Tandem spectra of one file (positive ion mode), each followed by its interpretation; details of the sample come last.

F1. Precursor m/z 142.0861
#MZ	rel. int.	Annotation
54.977	0.252
55.031	0.268
70.065	1.000	C4H8N+ loss of C3H4O2
72.081	0.347	C4H10N+ loss of C3H2O2
96.081	0.300	C6H10N+ loss of CH2O2
142.086	0.667	C7H12NO2+ (precursor)
What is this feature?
Ion C7H12NO2+, likely [M+H]+ of C7H11NO2; structure open. It comes off at 659 s. Energy setting: 50.

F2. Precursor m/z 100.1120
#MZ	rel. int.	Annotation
44.049	0.299	C2H6N+ loss of C4H8
54.975	0.126
55.054	0.501	C4H7+ loss of C2H7N
56.049	1.000	C3H6N+ loss of C3H8
72.080	0.343	C4H10N+ loss of C2H4
82.065	0.300
100.112	0.977	C6H14N+ (precursor)
Best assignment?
Ion C6H14N+, likely [M+H]+ of C6H13N; structure open. The spectrum may be mixed. It comes off at 659 s. Energy setting: 50.
Possible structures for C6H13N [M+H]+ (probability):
- 5% Cyclohexylamine, NC1CCCCC1
- 5% 4-Methylpiperidine, CC1CCNCC1
- 4% Hexamethyleneimine, C1CCCNCC1
- 86% other

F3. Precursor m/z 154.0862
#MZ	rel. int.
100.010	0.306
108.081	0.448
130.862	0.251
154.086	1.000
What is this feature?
Ion formula C8H12NO2+; adduct and structure open. It comes off at 659 s. Energy setting: 50.

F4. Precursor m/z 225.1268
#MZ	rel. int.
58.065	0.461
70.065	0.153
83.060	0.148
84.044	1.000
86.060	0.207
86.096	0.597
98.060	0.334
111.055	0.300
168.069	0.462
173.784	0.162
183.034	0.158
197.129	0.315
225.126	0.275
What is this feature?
Low-mass fragments fit 86.096 C5H12N+, 58.065 C3H8N+. The spectrum may be mixed. It comes off at 659 s. Energy setting: 50.

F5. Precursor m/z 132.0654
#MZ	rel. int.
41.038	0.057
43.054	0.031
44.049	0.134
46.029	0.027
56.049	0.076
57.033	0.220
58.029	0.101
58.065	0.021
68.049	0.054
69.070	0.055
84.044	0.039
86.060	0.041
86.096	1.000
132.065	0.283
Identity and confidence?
Ion formula C5H10NO3+; adduct and structure open. Some main peaks are unassigned, so the spectrum may be mixed. The spectrum may be mixed. It comes off at 659 s. Energy setting: 50.

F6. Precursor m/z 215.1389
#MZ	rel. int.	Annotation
70.065	1.000	C4H8N+ loss of C6H11NO3
84.044	0.027
215.140	0.035	C10H19N2O3+ (precursor)
What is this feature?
[M+H]+ of C10H18N2O3; probably H-Pro-Val-OH, CC(C)C(NC(=O)C1CCCN1)C(=O)O or a near isomer. It comes off at 659 s. Energy setting: 50.
Possible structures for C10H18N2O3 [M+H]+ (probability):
- 77% H-Pro-Val-OH, CC(C)C(NC(=O)C1CCCN1)C(=O)O
- 23% other

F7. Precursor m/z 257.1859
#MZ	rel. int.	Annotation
56.948	0.049
70.065	0.277	C4H8N+ loss of C9H17NO3
98.060	0.554	C5H8NO+ loss of C8H17NO2
98.096	1.000	C6H12N+ loss of C7H13NO3
126.056	0.116	C6H8NO2+ loss of C7H17NO
Identity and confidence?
Ion formula probably C13H25N2O3+. The spectrum may be mixed. It comes off at 659 s. Energy setting: 50.

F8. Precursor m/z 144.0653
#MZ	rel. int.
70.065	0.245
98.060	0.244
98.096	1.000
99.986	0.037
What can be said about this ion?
Ion C6H10NO3+, likely [M+H]+ of C6H9NO3; structure open. Some main peaks are unassigned, so the spectrum may be mixed. The spectrum may be mixed. It comes off at 660 s. Energy setting: 50.

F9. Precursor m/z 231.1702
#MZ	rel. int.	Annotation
55.054	0.146	C4H7+ loss of C7H16N2O3
69.070	0.087	C5H9+ loss of C6H14N2O3
70.065	0.047	C4H8N+ loss of C7H15NO3
72.081	1.000	C4H10N+ loss of C7H13NO3
86.096	0.884	C5H12N+ loss of C6H11NO3
Which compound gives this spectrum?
[M+H]+ of C11H22N2O3; a weak lead is ValylIsoleucine, CCC(C)C(NC(=O)C(N)C(C)C)C(=O)O or something close to it. Class: Carboxylic acids and derivatives. It comes off at 660 s. Energy setting: 50.

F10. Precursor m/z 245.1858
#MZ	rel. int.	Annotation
50.946	0.034
69.070	0.051	C5H9+ loss of C7H16N2O3
70.065	0.084	C4H8N+ loss of C8H17NO3
86.096	1.000	C5H12N+ loss of C7H13NO3
120.081	0.059	C8H10N+ loss of C4H15NO3
What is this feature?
[M+H]+ of C12H24N2O3; a weak lead is H-Leu-Ile-OH, CCC(C)C(NC(=O)C(N)CC(C)C)C(=O)O or something close to it. Class: Carboxylic acids and derivatives. It comes off at 660 s. Energy setting: 50.

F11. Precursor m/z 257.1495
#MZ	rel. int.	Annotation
70.065	0.285	C4H8N+ loss of C8H13NO4
98.060	0.587	C5H8NO+ loss of C7H13NO3
98.096	1.000	C6H12N+ loss of C6H9NO4
126.055	0.137	C6H8NO2+ loss of C6H13NO2
142.951	0.056
212.906	0.050
Identity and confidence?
Ion C12H21N2O4+, likely [M+H]+ of C12H20N2O4; structure open. Class: Carboxylic acids and derivatives. It comes off at 660 s. Energy setting: 50.
Possible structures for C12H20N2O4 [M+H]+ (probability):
- 10% CCC(C)C(NC(=O)CN1CCCC1=O)C(=O)O
- 6% CC(C)CC(NC(=O)C1CCCN1C=O)C(=O)O (in silico)
- 5% CCC(C)C(NC(=O)C1CCCN1C=O)C(=O)O (in silico)
- 3% CC(C)CC(NC(=O)CN1CCCC1=O)C(=O)O
- 76% other

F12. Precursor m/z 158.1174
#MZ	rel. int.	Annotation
56.049	0.089	C3H6N+ loss of C5H10O2
70.065	0.112	C4H8N+ loss of C4H8O2
112.075	0.065	C6H10NO+ loss of C2H6O
112.112	1.000	C7H14N+ loss of CH2O2
158.117	0.426	C8H16NO2+ (precursor)
What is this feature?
Ion C8H16NO2+, likely [M+H]+ of C8H15NO2; structure open. Class: Carboxylic acids and derivatives. It comes off at 660 s. Energy setting: 50.

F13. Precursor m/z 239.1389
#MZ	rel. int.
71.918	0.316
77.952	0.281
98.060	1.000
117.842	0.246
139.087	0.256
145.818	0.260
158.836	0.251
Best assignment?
Ion formula C12H19N2O3+; adduct and structure open. This scan alone may not settle the call. Some main peaks are unassigned, so the spectrum may be mixed. It comes off at 661 s. Energy setting: 50.

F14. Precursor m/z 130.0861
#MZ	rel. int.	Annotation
41.039	0.023
56.050	0.064	C3H6N+ loss of C3H6O2
84.044	0.513	C4H6NO+ loss of C2H6O
84.081	1.000	C5H10N+ loss of CH2O2
130.086	0.223	C6H12NO2+ (precursor)
Which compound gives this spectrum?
Tentatively Pipecolic acid, O=C(O)C1CCCCN1 (C6H11NO2, [M+H]+). It comes off at 661 s. Energy setting: 50.
Possible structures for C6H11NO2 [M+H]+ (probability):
- 70% Pipecolic acid, O=C(O)C1CCCCN1
- 30% other

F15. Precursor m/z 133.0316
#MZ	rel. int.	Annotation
44.979	0.295	CHS+ loss of C4H8O2
53.038	0.086	C4H5+ loss of CH4O2S
57.034	0.116	C3H5O+ loss of C2H4OS
58.995	0.117	C2H3S+ loss of C3H6O2
61.011	0.857	C2H5S+ loss of C3H4O2
74.990	0.102	C2H3OS+ loss of C3H6O
85.011	0.071	C4H5S+ loss of CH4O2
85.028	0.081	C4H5O2+ loss of CH4S
87.026	1.000	C4H7S+ loss of CH2O2
87.099	0.279
93.865	0.075
133.032	0.333	C5H9O2S+ (precursor)
What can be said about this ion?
Ion C5H9O2S+, likely [M+H]+ of C5H8O2S; structure open. The spectrum may be mixed. It comes off at 661 s. Energy setting: 50.
Possible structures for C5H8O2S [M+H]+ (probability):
- 19% 3-methylsulfanyloxolan-2-one, CSC1CCOC1=O
- 81% other

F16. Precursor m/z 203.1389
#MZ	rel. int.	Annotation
71.033	0.270
86.096	1.000	C5H12N+ loss of C4H7NO3
130.018	0.232
145.910	0.289
Best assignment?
Ion formula probably C9H19N2O3+. It comes off at 661 s. Energy setting: 50.
Possible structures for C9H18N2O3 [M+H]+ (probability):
- 18% Leu-ala, CC(C)CC(N)C(=O)NC(C)C(=O)O
- 82% other

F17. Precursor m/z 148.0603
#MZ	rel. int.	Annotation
55.071	0.180
56.049	0.292	C3H6N+ loss of C2H4O4
84.044	1.000	C4H6NO+ loss of CH2O2 + H2O
85.084	0.285
What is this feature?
Ion C5H10NO4+, likely [M+H]+ of C5H9NO4; structure open. It comes off at 661 s. Energy setting: 50.
Possible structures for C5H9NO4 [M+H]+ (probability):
- 32% glutamic acid, NC(CCC(=O)O)C(=O)O
- 6% 4-Hydroxyglutamate semialdehyde, NC(CC(O)C=O)C(=O)O
- 3% 2-amino-3-(3-hydroxyoxiran-2-yl)propanoic acid, NC(CC1OC1O)C(=O)O
- 59% other

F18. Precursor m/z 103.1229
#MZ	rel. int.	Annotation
57.053	0.239
58.065	0.641	C3H8N+ loss of C2H7N
71.042	0.177
75.888	0.205
77.039	0.293
86.096	1.000	C5H12N+ loss of NH3
91.089	0.182
93.069	0.167
What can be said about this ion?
Ion C5H15N2+, likely [M+H]+ of C5H14N2; structure open. Class: Organonitrogen compounds. This scan alone may not settle the call. It comes off at 661 s. Energy setting: 50.
Possible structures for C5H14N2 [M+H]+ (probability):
- 30% Dimethylaminopropylamine, CN(C)CCCN
- 4% N'-ethylpropane-1,3-diamine, CCNCCCN
- 66% other

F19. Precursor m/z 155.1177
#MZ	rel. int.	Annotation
59.975	0.260
66.982	0.247
84.081	0.714	C5H10N+ loss of C3H5NO
86.096	1.000	C5H12N+ loss of C3H3NO
99.056	0.328
155.119	0.597	C8H15N2O+ (precursor)
What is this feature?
Ion C8H15N2O+, likely [M+H]+ of C8H14N2O; structure open. It comes off at 661 s. Energy setting: 50.

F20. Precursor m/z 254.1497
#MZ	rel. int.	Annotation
70.065	0.905	C4H8N+ loss of C8H12N2O3
77.877	0.330
84.081	0.439	C5H10N+ loss of C7H10N2O3
93.899	0.363
111.900	0.333
125.071	0.604	C6H9N2O+ loss of C6H11NO2
209.128	1.000	C11H17N2O2+ loss of CH3NO
What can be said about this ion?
Ion formula probably C12H20N3O3+. It comes off at 661 s. Energy setting: 50.

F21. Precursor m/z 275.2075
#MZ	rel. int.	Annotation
70.065	0.160	C4H8N+
84.081	1.000	C5H10N+ loss of C7H17N3O3
120.081	0.100	C8H10N+ loss of C4H17N3O3
126.973	0.070
128.922	0.092
Identity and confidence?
Ion formula probably C12H27N4O3+. It comes off at 661 s. Energy setting: 50.

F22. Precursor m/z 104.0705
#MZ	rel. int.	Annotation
56.049	1.000	C3H6N+ loss of CH4O2
58.065	0.179	C3H8N+ loss of CH2O2
61.010	0.573
87.044	0.093	C4H7O2+ loss of NH3
104.071	0.083	C4H10NO2+ (precursor)
Annotation?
Ion C4H10NO2+, likely [M+H]+ of C4H9NO2; structure open. It comes off at 662 s. Energy setting: 50.
Possible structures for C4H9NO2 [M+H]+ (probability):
- 11% (3-aminooxetan-3-yl)methanol, NC1(CO)COC1
- 89% other

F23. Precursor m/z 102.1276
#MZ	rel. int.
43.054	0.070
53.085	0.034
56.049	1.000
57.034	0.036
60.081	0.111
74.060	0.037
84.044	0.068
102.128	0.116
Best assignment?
Ion C6H16N+, likely [M+H]+ of C6H15N; structure open. The spectrum may be mixed. It comes off at 662 s. Energy setting: 50.

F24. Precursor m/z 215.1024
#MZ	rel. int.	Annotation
70.065	1.000	C4H8N+ loss of C5H7NO4
72.081	0.026
132.065	0.026
187.123	0.026
Which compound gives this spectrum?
Ion C9H15N2O4+, likely [M+H]+ of C9H14N2O4; structure open. The spectrum may be mixed. It comes off at 662 s. Energy setting: 50.

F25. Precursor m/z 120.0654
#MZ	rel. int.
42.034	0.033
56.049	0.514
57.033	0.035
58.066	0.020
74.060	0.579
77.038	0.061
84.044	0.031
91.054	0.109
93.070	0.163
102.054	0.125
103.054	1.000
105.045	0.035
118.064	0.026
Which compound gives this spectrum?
Ion formula C4H10NO3+; adduct and structure open. It comes off at 663 s. Energy setting: 50.

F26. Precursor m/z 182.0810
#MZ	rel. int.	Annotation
43.985	0.284
91.054	0.616	C7H7+ loss of C2H5NO3
119.049	0.380	C8H7O+ loss of CH5NO2
123.044	0.282	C7H7O2+ loss of C2H5NO
136.076	1.000	C8H10NO+ loss of CH2O2
What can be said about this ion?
Ion C9H12NO3+, likely [M+H]+ of C9H11NO3; structure open. It comes off at 663 s. Energy setting: 50.
Possible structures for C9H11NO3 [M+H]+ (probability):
- 32% Tyrosine, NC(Cc1ccc(O)cc1)C(=O)O
- 3% 3-Hydroxyphenylalanine, NC(Cc1cccc(O)c1)C(=O)O
- 3% o-Tyrosine, NC(Cc1ccccc1O)C(=O)O
- 62% other

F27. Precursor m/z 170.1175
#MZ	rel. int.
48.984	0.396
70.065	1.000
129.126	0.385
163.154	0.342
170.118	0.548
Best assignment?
Ion formula C9H16NO2+; adduct and structure open. It comes off at 663 s. Energy setting: 50.

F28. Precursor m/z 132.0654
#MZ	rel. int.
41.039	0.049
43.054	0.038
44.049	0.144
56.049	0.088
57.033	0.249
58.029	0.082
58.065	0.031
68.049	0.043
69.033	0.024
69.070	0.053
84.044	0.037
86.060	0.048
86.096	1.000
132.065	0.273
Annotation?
Ion formula C5H10NO3+; adduct and structure open. Some main peaks are unassigned, so the spectrum may be mixed. The spectrum may be mixed. It comes off at 664 s. Energy setting: 50.

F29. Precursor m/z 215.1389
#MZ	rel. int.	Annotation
70.065	1.000	C4H8N+ loss of C6H11NO3
132.065	0.021
215.139	0.027	C10H19N2O3+ (precursor)
Which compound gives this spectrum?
[M+H]+ of C10H18N2O3; probably H-Pro-Val-OH, CC(C)C(NC(=O)C1CCCN1)C(=O)O or a near isomer. It comes off at 664 s. Energy setting: 50.
Possible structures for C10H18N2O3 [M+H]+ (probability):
- 78% H-Pro-Val-OH, CC(C)C(NC(=O)C1CCCN1)C(=O)O
- 22% other

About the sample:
Instrument: Thermo Orbitrap Exploris 240
Run type: blank
Run details: material: Bacterial cells
Data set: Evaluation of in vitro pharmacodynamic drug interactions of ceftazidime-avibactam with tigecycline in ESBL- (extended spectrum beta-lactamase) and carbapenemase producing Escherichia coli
